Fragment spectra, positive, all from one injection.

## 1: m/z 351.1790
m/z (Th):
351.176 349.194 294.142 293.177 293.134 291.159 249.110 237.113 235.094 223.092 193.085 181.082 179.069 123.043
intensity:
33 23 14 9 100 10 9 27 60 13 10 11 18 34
C17H28NaO6+; most likely C17H28O6 as [M+Na]+. No structure assigned. It comes off at 8.9 min.

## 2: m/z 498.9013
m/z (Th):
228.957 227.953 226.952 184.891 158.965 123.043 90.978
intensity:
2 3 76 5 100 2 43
Reads as salt cluster ion (C7H3O10F6Na6+). It comes off at 12.2 min.

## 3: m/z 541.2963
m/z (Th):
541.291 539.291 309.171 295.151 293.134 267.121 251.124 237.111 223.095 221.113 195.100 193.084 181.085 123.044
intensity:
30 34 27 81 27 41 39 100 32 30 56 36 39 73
Formula candidates: C27H45N2O7S+ (95% of fragment height). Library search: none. It comes off at 10.8 min.

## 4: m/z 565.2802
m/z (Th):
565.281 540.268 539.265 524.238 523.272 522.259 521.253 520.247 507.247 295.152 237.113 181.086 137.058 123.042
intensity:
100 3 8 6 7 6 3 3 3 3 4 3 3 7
Precursor loses C2H2O to 523.272. Formula candidates: C31H42NaO8+ (92% of fragment height). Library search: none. It comes off at 7.9 min.

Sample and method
Organism or sample type: Ceratotherium simum simum
MS platform: maXis
Study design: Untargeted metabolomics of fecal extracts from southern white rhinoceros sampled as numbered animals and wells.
Material: feces
Extract: methanol
Method: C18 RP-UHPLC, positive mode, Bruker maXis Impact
Title: SD Zoo - TheWilds - Maxis
